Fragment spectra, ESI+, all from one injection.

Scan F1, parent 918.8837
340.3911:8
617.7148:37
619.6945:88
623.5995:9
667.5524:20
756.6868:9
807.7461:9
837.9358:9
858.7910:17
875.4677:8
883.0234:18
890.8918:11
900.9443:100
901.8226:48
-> Precursor loses CO to 890.8918. Fragments: 890.8918 C58H116NO4+, 623.5995 C40H79O4+. Ion formula probably C59H116NO5+. Retention 4400 s.

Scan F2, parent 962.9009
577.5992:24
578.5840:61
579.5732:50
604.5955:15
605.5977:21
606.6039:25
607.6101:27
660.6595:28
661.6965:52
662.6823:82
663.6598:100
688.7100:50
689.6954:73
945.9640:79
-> Ion formula probably C61H118NO6+. What was isolated is the M+2 isotope of that ion. Retention 4373 s.

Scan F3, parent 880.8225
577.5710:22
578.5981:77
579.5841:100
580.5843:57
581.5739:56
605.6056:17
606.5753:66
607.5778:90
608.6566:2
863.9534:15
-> Ion formula probably C55H108NO6+. What was isolated is the M+2 isotope of that ion. Retention 4310 s.

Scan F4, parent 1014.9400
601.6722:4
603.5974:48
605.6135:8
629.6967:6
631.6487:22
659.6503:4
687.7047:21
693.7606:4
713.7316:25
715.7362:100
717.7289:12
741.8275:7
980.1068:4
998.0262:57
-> The ion is C65H124NO6+. Retention 4407 s.

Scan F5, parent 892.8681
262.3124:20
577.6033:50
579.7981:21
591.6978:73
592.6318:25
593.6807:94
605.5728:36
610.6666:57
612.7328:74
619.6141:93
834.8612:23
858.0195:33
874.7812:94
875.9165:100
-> Ion formula probably C57H114NO5+. Retention 4405 s.

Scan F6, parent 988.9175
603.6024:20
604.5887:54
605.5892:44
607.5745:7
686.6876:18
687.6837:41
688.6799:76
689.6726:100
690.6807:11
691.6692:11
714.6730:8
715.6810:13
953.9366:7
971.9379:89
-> Ion formula probably C63H120NO6+. What was isolated is the M+2 isotope of that ion. Retention 4375 s.

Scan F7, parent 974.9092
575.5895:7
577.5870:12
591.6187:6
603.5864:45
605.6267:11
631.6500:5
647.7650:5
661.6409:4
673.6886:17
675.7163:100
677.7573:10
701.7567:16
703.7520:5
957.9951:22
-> Main product ions: 701.7567 C49H97O+, 673.6886 C46H89O2+. Ion formula probably C62H120NO6+. Retention 4393 s.

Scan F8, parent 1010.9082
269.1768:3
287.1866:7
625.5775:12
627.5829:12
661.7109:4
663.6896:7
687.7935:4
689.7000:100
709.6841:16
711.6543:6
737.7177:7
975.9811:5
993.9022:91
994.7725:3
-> Fragment formulas: 737.7177 C51H93O2+, 709.6841 C49H89O2+, 625.5775 C39H77O5+, 287.1866 C15H27O5+. The ion is C65H120NO6+. Retention 4374 s.

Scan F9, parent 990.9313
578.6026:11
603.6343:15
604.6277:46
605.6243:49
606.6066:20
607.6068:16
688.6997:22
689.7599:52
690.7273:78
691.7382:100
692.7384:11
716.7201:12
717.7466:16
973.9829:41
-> Ion formula probably C63H122NO6+. What was isolated is the M+2 isotope of that ion. Retention 4412 s.

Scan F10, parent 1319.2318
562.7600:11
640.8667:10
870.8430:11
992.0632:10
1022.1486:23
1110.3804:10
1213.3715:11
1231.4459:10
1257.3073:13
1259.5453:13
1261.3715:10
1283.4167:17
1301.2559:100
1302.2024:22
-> Ion formula probably C90H160NO4+. This ion alone may not settle the call. Retention 4377 s.

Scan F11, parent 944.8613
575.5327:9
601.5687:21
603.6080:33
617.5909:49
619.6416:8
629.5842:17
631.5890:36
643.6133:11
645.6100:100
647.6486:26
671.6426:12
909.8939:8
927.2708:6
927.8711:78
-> Assigned ions: 631.5890 C38H79O6+, 629.5842 C42H77O3+, 603.6080 C41H79O2+. Ion formula probably C60H114NO6+. Retention 4320 s.

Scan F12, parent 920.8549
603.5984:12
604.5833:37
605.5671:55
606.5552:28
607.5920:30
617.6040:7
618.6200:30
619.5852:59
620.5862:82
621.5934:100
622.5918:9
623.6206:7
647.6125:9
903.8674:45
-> Ion formula probably C58H112NO6+. What was isolated is the M+2 isotope of that ion. Retention 4323 s.

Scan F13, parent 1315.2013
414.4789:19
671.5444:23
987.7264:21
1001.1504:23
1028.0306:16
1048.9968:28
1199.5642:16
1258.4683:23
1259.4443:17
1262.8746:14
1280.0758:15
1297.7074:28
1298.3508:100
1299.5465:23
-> Ion formula probably C90H156NO4+. This ion alone may not settle the call. Some main peaks are unassigned, so the spectrum may be mixed. Retention 4330 s.

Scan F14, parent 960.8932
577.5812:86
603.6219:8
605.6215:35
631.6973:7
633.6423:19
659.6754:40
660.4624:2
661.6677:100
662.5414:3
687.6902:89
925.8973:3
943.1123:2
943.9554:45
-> The ion is C61H118NO6+. Class: Glycerolipids. This scan alone may not settle the call. Retention 4368 s.

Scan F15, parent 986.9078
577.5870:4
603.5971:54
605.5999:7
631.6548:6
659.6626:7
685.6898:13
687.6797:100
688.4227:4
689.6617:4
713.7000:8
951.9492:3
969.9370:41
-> The ion is C63H120NO6+. This scan alone may not settle the call. Retention 4370 s.

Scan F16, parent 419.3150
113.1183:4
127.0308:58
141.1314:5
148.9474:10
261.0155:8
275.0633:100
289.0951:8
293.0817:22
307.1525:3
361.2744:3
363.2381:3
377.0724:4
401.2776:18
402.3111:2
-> The ion is C26H43O4+. This scan alone may not settle the call. Some main peaks are unassigned, so the spectrum may be mixed. Retention 4391 s.

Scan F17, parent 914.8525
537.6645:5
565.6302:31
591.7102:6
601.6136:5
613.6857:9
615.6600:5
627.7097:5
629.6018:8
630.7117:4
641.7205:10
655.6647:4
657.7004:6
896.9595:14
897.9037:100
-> Ion formula probably C59H112NO5+. This scan alone may not settle the call. Some main peaks are unassigned, so the spectrum may be mixed. Retention 4354 s.

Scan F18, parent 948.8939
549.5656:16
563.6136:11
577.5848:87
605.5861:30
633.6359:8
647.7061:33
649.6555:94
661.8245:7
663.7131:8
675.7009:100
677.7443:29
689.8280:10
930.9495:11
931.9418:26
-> Fragment formulas: 675.7009 C46H91O2+, 647.7061 C45H91O+, 605.5861 C40H77O3+. Ion formula probably C60H118NO6+. Retention 4401 s.

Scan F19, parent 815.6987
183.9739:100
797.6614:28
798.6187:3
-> Ion formula probably C47H96N2O6P+. Retention 4411 s.

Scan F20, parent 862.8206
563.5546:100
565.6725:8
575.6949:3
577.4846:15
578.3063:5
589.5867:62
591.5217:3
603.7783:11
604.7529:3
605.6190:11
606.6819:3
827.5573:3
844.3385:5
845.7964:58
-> Precursor loses NH3 to 845.7964. Ion formula probably C55H108NO5+. Retention 4323 s.

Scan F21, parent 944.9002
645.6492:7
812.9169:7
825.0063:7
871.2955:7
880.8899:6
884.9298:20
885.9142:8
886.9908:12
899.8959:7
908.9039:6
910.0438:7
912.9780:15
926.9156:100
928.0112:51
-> Ion formula probably C61H118NO5+. This scan alone may not settle the call. Some main peaks are unassigned, so the spectrum may be mixed. Retention 4408 s.

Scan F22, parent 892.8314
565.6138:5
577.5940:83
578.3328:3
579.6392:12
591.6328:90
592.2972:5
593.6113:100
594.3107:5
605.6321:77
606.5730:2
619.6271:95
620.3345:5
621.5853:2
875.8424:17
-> Ion formula probably C56H110NO6+. Retention 4313 s.

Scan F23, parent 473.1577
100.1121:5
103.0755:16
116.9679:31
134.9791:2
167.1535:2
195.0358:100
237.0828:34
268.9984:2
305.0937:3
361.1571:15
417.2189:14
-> Low-mass fragments fit 103.0755 C5H11O2+, 100.1121 C6H14N+. No formula scored well. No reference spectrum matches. Retention 4396 s.

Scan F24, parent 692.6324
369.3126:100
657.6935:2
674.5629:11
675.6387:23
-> Ion formula probably C47H82NO2+. This scan alone may not settle the call. Retention 4340 s.

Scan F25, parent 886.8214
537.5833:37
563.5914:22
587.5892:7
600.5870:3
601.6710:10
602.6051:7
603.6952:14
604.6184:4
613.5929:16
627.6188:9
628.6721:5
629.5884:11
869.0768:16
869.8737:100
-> Main product ions: 629.5884 C42H77O3+, 613.5929 C42H77O2+. Ion formula probably C57H108NO5+. Some main peaks are unassigned, so the spectrum may be mixed. Retention 4314 s.

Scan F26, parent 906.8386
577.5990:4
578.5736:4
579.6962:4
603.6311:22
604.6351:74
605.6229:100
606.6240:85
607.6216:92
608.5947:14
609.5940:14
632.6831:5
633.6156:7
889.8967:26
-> Ion formula probably C57H110NO6+. What was isolated is the M+2 isotope of that ion. Retention 4313 s.

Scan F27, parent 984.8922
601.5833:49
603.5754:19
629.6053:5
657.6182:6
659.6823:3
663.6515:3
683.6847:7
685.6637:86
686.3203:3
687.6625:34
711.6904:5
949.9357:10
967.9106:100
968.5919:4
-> The ion is C63H118NO6+. This scan alone may not settle the call. Retention 4342 s.

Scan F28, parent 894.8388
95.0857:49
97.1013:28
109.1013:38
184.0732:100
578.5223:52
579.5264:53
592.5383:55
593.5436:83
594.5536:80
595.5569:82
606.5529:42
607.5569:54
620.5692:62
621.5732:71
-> Low-mass fragments fit 109.1013 C8H13+, 97.1013 C7H13+, 95.0857 C7H11+. No formula scored well. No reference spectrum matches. Retention 4319 s.

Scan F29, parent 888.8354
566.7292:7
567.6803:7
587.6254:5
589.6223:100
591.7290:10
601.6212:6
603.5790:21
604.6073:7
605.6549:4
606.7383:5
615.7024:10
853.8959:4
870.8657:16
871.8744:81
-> Ion formula probably C57H110NO5+. This scan alone may not settle the call. Retention 4327 s.

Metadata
Source: Mus musculus
Mass spectrometer: LTQ Orbitrap Velos Pro
Preparation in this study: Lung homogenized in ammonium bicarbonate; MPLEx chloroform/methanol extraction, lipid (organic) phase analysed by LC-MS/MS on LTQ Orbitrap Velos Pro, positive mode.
Material: lung
Time: 4 days
Method: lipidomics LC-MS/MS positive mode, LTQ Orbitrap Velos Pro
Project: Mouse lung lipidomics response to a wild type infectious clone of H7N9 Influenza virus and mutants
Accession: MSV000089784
